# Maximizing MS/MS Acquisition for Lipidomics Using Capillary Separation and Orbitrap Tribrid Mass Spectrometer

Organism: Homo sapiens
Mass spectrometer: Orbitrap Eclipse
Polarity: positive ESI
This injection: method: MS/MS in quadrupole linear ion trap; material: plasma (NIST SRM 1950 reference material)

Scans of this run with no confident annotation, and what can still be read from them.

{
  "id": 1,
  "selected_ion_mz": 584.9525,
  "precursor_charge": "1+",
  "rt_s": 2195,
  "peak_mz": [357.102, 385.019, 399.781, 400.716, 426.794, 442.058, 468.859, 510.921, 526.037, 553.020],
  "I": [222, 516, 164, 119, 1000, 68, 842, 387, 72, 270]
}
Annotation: Reads as inorganic or metal-containing ion.

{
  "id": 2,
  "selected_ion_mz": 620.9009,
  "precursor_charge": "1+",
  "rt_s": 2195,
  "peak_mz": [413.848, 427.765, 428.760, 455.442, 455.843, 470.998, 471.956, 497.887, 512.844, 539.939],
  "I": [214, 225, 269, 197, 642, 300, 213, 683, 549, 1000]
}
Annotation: Reads as inorganic or metal-containing ion.

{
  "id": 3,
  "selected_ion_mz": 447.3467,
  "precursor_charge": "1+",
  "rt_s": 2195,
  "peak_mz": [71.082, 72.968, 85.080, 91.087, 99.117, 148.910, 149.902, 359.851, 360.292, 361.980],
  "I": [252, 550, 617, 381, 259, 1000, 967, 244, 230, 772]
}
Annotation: Tentative composition C28H47O4+. Some main peaks are unassigned, so the spectrum may be mixed.

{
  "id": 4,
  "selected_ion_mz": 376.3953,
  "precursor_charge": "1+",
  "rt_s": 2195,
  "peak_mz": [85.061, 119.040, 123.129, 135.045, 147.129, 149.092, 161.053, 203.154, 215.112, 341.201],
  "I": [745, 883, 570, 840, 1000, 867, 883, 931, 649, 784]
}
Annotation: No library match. Formula: undetermined.

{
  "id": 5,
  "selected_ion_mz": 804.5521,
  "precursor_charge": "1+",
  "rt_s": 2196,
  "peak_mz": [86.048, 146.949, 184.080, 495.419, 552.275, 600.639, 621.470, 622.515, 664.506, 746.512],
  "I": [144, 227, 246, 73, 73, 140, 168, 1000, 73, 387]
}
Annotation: Ion formula C44H80NNaO8P+; adduct and structure open. This scan alone may not settle the call.

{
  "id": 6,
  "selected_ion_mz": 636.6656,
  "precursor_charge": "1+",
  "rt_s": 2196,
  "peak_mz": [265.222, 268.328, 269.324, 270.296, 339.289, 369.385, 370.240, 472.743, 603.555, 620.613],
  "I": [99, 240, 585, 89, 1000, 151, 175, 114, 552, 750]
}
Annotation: Ion formula C42H86NO2+; adduct and structure open. This scan alone may not settle the call. Some main peaks are unassigned, so the spectrum may be mixed.

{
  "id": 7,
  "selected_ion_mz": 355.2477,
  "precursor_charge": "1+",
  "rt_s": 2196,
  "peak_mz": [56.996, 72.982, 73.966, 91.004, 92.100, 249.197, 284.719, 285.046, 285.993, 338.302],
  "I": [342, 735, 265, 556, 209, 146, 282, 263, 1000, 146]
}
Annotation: Tentative composition C20H35O5+. This ion alone may not settle the call. Some main peaks are unassigned, so the spectrum may be mixed.

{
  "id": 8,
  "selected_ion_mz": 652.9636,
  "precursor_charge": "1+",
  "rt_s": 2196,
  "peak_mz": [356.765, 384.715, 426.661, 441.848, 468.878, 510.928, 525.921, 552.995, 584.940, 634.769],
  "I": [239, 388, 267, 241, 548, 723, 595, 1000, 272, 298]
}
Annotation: Reads as inorganic or metal-containing ion.

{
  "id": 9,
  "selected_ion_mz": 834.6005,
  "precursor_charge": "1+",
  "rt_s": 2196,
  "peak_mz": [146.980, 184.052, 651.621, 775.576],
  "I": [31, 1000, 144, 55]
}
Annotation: Tentative composition C48H85NO8P+.

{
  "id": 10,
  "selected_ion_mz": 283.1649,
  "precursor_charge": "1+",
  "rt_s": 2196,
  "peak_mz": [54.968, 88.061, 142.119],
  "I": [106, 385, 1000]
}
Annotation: Tentative composition C14H23N2O4+. This scan alone may not settle the call. Some main peaks are unassigned, so the spectrum may be mixed.

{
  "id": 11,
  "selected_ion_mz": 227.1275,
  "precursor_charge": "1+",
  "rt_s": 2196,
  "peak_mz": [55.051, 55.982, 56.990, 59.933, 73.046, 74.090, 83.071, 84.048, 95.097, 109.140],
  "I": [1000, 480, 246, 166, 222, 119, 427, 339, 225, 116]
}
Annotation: Ion formula C12H19O4+; adduct and structure open. This scan alone may not settle the call. Some main peaks are unassigned, so the spectrum may be mixed.

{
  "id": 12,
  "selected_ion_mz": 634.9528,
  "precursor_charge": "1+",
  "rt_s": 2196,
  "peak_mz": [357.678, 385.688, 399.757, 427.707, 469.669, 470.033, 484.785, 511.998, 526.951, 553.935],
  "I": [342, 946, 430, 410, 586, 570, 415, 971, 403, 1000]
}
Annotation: Reads as inorganic or metal-containing ion.

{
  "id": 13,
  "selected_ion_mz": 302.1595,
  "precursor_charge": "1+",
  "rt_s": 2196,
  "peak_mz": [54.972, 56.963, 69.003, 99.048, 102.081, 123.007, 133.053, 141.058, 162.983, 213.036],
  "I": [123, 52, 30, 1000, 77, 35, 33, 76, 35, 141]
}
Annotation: Ion formula C14H24NO6+; adduct and structure open. This scan alone may not settle the call. Some main peaks are unassigned, so the spectrum may be mixed.

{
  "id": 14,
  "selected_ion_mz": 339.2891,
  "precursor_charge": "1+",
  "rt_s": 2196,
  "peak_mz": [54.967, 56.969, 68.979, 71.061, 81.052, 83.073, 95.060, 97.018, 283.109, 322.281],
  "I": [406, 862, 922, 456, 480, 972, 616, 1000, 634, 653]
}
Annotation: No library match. Formula: undetermined.

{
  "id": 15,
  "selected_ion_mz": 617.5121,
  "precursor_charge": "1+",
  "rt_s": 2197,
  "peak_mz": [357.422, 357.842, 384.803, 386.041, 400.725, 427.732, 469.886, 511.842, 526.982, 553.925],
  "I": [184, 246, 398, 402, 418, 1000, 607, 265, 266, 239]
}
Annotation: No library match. Formula: undetermined.

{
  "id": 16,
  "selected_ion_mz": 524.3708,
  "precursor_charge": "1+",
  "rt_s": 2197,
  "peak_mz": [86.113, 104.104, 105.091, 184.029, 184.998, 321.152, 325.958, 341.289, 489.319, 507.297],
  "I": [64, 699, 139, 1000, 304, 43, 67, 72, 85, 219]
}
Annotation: Ion formula C26H55NO7P+; adduct and structure open.

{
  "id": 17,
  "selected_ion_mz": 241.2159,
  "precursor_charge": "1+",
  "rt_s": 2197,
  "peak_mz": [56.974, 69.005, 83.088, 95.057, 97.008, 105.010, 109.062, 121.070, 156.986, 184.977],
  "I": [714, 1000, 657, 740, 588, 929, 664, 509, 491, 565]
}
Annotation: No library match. Formula: undetermined.

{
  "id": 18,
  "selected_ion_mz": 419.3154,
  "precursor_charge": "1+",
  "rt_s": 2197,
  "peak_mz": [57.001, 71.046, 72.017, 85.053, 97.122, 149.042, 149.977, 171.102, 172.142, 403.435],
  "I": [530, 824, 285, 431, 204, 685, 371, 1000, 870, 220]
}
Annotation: Tentative composition C26H43O4+. Some main peaks are unassigned, so the spectrum may be mixed.

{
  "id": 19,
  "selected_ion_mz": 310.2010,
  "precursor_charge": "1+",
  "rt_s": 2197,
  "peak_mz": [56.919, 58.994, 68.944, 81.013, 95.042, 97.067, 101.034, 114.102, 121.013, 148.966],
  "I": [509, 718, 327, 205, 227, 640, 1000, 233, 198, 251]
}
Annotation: Tentative composition C17H28NO4+. This scan alone may not settle the call. Some main peaks are unassigned, so the spectrum may be mixed.

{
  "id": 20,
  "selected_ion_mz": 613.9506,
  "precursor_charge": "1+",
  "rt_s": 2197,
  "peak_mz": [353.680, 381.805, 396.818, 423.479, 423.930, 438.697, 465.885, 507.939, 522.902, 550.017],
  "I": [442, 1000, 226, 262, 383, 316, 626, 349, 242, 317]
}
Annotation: Reads as inorganic or metal-containing ion.

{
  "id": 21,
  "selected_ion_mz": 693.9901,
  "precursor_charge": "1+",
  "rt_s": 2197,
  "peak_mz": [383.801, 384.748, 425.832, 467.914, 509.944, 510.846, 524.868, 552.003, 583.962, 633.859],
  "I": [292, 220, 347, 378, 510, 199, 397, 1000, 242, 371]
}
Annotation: Reads as inorganic or metal-containing ion.

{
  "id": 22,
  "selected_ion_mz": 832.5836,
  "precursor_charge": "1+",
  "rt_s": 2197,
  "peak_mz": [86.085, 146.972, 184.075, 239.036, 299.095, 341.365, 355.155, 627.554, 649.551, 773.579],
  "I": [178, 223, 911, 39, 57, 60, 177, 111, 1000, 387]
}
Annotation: Tentative composition C48H83NO8P+.

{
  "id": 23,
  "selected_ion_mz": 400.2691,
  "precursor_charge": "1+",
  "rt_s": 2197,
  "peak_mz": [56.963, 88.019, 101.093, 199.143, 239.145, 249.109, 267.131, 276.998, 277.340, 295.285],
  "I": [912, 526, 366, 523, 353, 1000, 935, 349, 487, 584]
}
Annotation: Tentative composition C21H38NO6+. Some main peaks are unassigned, so the spectrum may be mixed.

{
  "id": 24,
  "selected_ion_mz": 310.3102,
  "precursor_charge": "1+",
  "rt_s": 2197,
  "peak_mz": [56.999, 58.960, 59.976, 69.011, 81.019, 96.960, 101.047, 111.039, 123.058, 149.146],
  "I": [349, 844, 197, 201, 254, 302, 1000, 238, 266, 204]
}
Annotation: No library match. Formula: undetermined.

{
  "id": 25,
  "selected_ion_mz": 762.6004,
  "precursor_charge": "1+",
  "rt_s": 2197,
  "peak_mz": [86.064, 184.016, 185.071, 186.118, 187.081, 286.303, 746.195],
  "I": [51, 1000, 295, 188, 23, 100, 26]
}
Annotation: C42H85NO8P+; most likely C42H85NO8P as [M]+. No structure assigned.
Peaks: 184.016: C7H7NO3P+

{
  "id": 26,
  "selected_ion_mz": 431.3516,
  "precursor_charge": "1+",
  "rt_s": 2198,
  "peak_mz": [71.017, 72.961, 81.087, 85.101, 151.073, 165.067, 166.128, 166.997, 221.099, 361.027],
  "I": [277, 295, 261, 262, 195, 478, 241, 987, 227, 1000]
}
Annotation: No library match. Formula: undetermined.

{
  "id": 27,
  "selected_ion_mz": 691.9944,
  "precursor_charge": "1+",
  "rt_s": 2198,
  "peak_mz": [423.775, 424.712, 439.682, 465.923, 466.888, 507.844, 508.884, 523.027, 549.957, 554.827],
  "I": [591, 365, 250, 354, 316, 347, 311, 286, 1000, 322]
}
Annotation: Reads as inorganic or metal-containing ion.

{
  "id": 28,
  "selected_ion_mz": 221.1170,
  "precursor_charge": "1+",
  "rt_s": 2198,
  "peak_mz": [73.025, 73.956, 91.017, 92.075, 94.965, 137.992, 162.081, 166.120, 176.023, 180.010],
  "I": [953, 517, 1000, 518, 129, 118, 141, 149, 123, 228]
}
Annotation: Tentative composition C13H17O3+. Some main peaks are unassigned, so the spectrum may be mixed.

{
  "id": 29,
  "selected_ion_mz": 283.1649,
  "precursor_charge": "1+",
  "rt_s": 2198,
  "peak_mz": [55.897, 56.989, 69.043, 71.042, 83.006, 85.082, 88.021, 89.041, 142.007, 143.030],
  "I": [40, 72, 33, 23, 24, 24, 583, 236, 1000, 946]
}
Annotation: Tentative composition C14H23N2O4+. This scan alone may not settle the call. Some main peaks are unassigned, so the spectrum may be mixed.

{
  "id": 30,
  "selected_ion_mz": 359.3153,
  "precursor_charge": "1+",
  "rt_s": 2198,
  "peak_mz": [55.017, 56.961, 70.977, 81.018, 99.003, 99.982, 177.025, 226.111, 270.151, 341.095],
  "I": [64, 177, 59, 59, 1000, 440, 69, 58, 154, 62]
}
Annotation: Tentative composition C21H43O4+. This scan alone may not settle the call. Some main peaks are unassigned, so the spectrum may be mixed.

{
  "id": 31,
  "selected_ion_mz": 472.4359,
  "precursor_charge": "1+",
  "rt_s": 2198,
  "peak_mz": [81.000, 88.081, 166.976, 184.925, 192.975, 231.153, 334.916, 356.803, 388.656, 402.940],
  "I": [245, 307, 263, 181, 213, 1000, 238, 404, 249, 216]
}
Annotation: Tentative composition C28H58NO4+. Some main peaks are unassigned, so the spectrum may be mixed.

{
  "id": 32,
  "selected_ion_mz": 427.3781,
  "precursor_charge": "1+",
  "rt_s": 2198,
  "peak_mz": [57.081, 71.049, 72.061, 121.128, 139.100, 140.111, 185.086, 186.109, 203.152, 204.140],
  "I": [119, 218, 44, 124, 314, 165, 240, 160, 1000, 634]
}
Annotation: Ion formula C26H51O4+; adduct and structure open. This scan alone may not settle the call. Some main peaks are unassigned, so the spectrum may be mixed.

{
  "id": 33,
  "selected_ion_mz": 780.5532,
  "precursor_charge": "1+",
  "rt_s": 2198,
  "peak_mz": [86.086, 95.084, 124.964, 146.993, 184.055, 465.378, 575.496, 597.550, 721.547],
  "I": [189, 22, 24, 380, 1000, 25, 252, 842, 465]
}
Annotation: Tentative composition C44H79NO8P+.

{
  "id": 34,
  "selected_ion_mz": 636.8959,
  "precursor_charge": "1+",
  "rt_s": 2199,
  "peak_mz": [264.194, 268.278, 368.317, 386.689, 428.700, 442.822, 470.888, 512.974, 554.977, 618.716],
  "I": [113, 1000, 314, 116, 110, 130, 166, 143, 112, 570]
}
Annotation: Reads as inorganic or metal-containing ion.
